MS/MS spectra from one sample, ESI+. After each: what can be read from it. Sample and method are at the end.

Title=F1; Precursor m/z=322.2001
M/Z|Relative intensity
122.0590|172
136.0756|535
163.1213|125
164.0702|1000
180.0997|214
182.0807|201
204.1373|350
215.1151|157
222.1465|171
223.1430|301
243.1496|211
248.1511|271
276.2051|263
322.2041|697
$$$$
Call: Candidate ion formulas, none certain: C18H28NO4+ (score 0.53, explains 43%). If C18H28NO4+: fragment formulas: 204.1373 C13H18NO+, 182.0807 C9H12NO3+, 164.0702 C9H10NO2+, 136.0756 C8H10NO+, 122.0590 C7H8NO+. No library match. Retention 3.6 min.

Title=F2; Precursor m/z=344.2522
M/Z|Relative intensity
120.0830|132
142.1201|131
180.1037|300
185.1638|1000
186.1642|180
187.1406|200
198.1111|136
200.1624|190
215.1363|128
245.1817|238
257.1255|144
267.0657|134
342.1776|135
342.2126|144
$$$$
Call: Best ion formula, uncertain: C17H34N3O4+. This scan alone may not settle the call. Much of the strong signal is not assigned to this ion. Retention 3.6 min.

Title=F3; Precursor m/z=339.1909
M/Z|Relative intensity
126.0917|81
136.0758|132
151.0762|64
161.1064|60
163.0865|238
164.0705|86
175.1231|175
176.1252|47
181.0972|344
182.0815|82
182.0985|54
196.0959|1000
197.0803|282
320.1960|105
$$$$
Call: Fragments with one fitting formula: 161.1064 C10H13N2+, 136.0758 C8H10NO+, 126.0917 C7H12NO+. Candidate ion formulas, none certain: C17H27N2O5+ (score 0.32, explains 82%). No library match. Retention 3.6 min.

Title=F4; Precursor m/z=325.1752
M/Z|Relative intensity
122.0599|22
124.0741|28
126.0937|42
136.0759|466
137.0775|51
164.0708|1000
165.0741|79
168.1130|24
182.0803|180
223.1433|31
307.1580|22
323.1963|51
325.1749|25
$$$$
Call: Best ion formula, uncertain: C16H25N2O5+. The call may need more than this one scan. Retention 3.6 min.
Peaks:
- 136.0759 C8H10NO+
- 164.0708 C9H10NO2+
- 182.0803 C9H12NO3+
- 325.1749 precursor

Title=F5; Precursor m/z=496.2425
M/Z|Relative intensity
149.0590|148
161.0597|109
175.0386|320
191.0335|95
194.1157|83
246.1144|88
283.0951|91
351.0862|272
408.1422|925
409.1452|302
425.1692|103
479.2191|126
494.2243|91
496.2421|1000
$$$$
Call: Ion C27H34N3O6+, likely [M+H]+ of C27H33N3O6; structure open. This scan alone may not settle the call. Retention 3.6 min.
Peaks:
- 149.0590 C9H9O2+
- 161.0597 C10H9O2+
- 175.0386 C10H7O3+
- 191.0335 C10H7O4+
- 351.0862 C20H15O6+
- 408.1422 C23H22NO6+
- 425.1692 C23H25N2O6+
- 479.2191 C27H31N2O6+
- 496.2421 precursor
Structure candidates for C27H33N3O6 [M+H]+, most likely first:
- COc1ccc2cc1Oc1cc(cc(OC)c1O)C=CC(=O)NCCCCNCCCNC(=O)C=C2 (0.05)
- COc1cc2cc(OC)c1C=CC(=O)NCCCCNCCCNC(=O)C=Cc1ccc(O)c(c1)O2 (0.03)
- COc1cc2ccc1Oc1cc(cc(OC)c1O)C=CC(=O)NCCCCNCCCNC(=O)C=C2 (in silico) (0.03)
- something else (0.89)

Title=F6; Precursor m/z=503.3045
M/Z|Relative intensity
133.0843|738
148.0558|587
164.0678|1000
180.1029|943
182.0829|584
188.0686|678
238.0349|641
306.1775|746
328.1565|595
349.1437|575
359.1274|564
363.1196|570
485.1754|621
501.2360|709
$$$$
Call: Ion formula C22H47O12+; adduct and structure open. This scan alone may not settle the call. Much of the strong signal is not assigned to this ion. Retention 3.7 min.

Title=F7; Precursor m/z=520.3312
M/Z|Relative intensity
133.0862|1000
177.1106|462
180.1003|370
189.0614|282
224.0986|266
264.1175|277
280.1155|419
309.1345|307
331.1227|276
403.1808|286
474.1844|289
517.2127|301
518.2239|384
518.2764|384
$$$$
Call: Ion formula C22H50NO12+; adduct and structure open. This scan alone may not settle the call. Retention 3.7 min.

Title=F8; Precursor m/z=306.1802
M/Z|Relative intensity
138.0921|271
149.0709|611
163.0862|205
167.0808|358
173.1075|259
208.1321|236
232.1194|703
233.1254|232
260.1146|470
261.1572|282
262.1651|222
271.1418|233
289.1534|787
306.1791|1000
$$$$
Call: Best ion formula, uncertain: C16H24N3O3+. This scan alone may not settle the call. Retention 3.7 min.
Peaks:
- 138.0921 C8H12NO+
- 149.0709 C8H9N2O+
- 163.0862 C9H11N2O+
- 167.0808 C8H11N2O2+
- 173.1075 C11H13N2+
- 208.1321 C12H18NO2+
- 232.1194 C13H16N2O2+•
- 260.1146 C14H16N2O3+•
- 289.1534 C16H21N2O3+
- 306.1791 precursor

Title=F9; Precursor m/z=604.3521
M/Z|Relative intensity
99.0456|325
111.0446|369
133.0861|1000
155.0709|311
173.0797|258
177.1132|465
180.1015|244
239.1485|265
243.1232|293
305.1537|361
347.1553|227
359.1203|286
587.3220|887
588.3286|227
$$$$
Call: Best ion formula, uncertain: C26H54NO14+. This scan alone may not settle the call. Retention 3.7 min.

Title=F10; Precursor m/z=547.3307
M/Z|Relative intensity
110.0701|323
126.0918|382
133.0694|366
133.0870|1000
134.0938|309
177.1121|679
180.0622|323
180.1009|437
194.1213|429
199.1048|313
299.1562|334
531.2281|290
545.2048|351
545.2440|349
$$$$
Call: Best ion formula, uncertain: C24H51O13+. This scan alone may not settle the call. Retention 3.8 min.

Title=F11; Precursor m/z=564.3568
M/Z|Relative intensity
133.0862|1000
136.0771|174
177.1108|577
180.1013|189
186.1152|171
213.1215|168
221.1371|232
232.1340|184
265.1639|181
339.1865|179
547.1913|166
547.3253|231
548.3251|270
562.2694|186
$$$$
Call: Ion formula C24H54NO13+; adduct and structure open. Retention 3.8 min.

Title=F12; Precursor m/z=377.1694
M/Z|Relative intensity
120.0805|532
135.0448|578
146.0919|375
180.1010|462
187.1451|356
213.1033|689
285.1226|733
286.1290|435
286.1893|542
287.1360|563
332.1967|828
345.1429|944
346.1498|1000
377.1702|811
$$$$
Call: Losses from the precursor: CH4O to 345.1429. Fragments with one fitting formula: 146.0919 C5H12N3O2+, 120.0805 C8H10N+. Often a marker: 120.0805 (phenylalanine immonium); isomers are possible. No confident formula. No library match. Retention 3.8 min.

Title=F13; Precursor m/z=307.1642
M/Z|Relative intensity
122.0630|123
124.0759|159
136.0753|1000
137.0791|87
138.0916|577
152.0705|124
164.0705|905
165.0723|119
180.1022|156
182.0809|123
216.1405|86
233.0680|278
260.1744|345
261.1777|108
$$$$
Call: Best ion formula, uncertain: C16H23N2O4+. This scan alone may not settle the call. Retention 3.9 min.
Peaks:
- 124.0759 C7H10NO+
- 136.0753 C8H10NO+
- 138.0916 C8H12NO+
- 152.0705 C8H10NO2+
- 164.0705 C9H10NO2+
- 180.1022 C10H14NO2+
- 182.0809 C9H12NO3+
- 233.0680 C12H11NO4+•

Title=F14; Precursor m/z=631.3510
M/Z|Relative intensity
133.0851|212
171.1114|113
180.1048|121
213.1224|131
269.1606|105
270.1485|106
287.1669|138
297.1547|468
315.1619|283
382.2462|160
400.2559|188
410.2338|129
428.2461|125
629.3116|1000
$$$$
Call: Best ion formula, uncertain: C28H55O15+. Another ion of the same compound would help confirm this. Retention 3.9 min.

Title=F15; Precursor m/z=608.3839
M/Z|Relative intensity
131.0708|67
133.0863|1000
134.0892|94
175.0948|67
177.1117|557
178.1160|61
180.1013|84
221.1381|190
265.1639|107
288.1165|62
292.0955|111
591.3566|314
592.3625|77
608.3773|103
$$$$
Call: [M+NH4]+ of C26H54O14, probably HO-PEG13-OH, OCCOCCOCCOCCOCCOCCOCCOCCOCCOCCOCCOCCOCCO. Retention 3.9 min.
Peaks:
- 131.0708 C6H11O3+
- 133.0863 C6H13O3+ from *CCOCCOCCO
- 177.1117 C8H17O4+ from *CCOCCOCCOCCO
- 180.1013 C10H14NO2+
- 221.1381 C10H21O5+ from *CCOCCOCCOCCOCCO
- 265.1639 C12H25O6+ from *CCOCCOCCOCCOCCOCCO
- 591.3566 C26H55O14+
- 608.3773 precursor
Structure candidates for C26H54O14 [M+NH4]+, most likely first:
- HO-PEG13-OH, OCCOCCOCCOCCOCCOCCOCCOCCOCCOCCOCCOCCOCCO (0.71)
- something else (0.29)

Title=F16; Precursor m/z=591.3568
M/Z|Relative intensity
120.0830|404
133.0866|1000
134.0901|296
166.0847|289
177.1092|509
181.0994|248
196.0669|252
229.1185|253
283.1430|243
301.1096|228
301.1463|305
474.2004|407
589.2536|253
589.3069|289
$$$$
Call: Best ion formula, uncertain: C26H55O14+. This scan alone may not settle the call. Much of the strong signal is not assigned to this ion. Retention 3.9 min.

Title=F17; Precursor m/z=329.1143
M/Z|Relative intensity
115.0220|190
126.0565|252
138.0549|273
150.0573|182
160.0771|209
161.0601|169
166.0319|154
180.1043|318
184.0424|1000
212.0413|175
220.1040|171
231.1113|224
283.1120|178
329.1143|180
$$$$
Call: Fragments with one fitting formula: 138.0549 C7H8NO2+. Candidate ion formulas, none certain: C14H21N2O5S+ (score 0.10, explains 68%). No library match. Retention 4.0 min.

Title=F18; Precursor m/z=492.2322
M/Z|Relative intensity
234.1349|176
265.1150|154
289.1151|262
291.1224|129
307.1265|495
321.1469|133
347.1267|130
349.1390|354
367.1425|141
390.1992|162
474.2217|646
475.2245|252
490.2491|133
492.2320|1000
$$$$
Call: Losses from the precursor: H2O to 474.2217. Candidate ion formulas, none certain: C24H34N3O8+ (score 0.35, explains 86%). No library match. Retention 4.0 min.

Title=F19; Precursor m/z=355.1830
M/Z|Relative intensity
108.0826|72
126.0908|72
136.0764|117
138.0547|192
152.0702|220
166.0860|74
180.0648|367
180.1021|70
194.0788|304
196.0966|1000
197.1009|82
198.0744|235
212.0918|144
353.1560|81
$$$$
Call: Best ion formula, uncertain: C17H27N2O6+. This scan alone may not settle the call. Retention 4.0 min.
Peaks:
- 126.0908 C7H12NO+
- 136.0764 C8H10NO+
- 138.0547 C7H8NO2+
- 152.0702 C8H10NO2+
- 166.0860 C9H12NO2+
- 180.0648 C9H10NO3+
- 180.1021 C10H14NO2+
- 196.0966 C10H14NO3+
- 212.0918 C10H14NO4+

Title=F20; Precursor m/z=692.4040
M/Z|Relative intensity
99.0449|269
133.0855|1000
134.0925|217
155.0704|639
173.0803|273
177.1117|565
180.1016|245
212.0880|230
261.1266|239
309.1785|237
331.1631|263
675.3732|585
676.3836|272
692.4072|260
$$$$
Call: Ion formula C30H62NO16+; adduct and structure open. This scan alone may not settle the call. Retention 4.0 min.
Peaks:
- 99.0449 C5H7O2+
- 133.0855 C6H13O3+
- 155.0704 C8H11O3+
- 173.0803 C8H13O4+
- 177.1117 C8H17O4+
- 180.1016 C10H14NO2+
- 261.1266 C19H17O+
- 331.1631 C15H25NO7+•
- 692.4072 precursor

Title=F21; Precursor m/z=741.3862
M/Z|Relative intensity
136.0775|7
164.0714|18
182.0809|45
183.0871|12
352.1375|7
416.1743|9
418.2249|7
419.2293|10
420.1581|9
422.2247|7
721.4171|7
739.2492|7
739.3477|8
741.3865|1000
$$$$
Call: Best ion formula, uncertain: C32H62NaO17+. Another ion of the same compound would help confirm this. Retention 4.1 min.

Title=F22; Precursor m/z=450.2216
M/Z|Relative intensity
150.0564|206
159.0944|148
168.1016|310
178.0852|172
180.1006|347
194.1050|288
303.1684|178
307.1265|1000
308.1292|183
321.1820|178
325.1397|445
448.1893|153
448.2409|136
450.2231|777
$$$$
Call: Losses from the precursor: C5H7NO3 to 321.1820. No confident formula. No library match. Retention 4.1 min.

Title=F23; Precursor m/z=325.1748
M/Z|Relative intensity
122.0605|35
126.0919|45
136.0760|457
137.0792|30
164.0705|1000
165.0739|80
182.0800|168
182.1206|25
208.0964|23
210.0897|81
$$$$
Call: Ion C16H25N2O5+, likely [M+H]+ of C16H24N2O5; structure open. This scan alone may not settle the call. Retention 4.2 min.
Peaks:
- 126.0919 C7H12NO+
- 136.0760 C8H10NO+
- 164.0705 C9H10NO2+
- 182.0800 C9H12NO3+

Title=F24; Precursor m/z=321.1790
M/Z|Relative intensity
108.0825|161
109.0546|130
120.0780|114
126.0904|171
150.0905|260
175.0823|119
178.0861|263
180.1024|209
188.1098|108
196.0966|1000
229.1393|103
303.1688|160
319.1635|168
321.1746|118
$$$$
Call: Ion C17H25N2O4+, likely [M+H]+ of C17H24N2O4; structure open. This scan alone may not settle the call. Retention 4.2 min.
Peaks:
- 126.0904 C7H12NO+
- 150.0905 C9H12NO+
- 178.0861 C10H12NO2+
- 180.1024 C10H14NO2+
- 196.0966 C10H14NO3+
- 303.1688 C17H23N2O3+

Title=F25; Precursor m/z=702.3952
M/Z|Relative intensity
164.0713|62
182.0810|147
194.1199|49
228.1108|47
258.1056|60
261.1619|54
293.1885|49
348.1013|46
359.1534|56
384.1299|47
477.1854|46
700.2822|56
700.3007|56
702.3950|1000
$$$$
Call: No confident formula. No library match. Retention 4.2 min.

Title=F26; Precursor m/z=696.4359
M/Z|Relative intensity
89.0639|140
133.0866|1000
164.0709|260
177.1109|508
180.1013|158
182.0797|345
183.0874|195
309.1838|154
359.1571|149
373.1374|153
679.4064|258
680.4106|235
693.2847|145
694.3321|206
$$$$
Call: Best ion formula, uncertain: C30H66NO16+. Retention 4.2 min.
Peaks:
- 133.0866 C6H13O3+
- 164.0709 C9H10NO2+
- 177.1109 C8H17O4+
- 180.1013 C10H14NO2+
- 309.1838 C21H25O2+
- 359.1571 C16H25NO8+•
- 373.1374 C16H23NO9+•
- 679.4064 C30H63O16+

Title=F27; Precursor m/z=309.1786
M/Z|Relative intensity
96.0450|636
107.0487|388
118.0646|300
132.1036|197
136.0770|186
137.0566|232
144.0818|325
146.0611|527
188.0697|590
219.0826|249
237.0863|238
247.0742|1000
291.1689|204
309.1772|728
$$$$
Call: Losses from the precursor: H2O to 291.1689. Fragments with one fitting formula: 118.0646 C8H8N+, 96.0450 C5H6NO+. No confident formula. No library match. Retention 4.2 min.

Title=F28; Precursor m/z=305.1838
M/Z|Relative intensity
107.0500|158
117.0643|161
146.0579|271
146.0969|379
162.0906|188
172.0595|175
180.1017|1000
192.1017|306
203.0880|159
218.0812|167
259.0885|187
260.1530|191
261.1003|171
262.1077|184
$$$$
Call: Best ion formula, uncertain: C17H25N2O3+. This scan alone may not settle the call. Much of the strong signal is not assigned to this ion. Retention 4.2 min.

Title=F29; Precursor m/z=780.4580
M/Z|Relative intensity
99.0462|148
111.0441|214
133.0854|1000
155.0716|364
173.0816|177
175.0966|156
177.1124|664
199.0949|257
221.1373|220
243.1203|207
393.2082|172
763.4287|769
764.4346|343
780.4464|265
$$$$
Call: Fragments with one fitting formula: 111.0441 C6H7O2+. No confident formula. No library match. Retention 4.2 min.

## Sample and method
Sample origin: Homo sapiens
Acquired on: maXis
Preparation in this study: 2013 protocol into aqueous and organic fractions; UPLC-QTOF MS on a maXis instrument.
Method: aqueous extract, maXis
Material: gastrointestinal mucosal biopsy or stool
Data set: Human dataset
Accession: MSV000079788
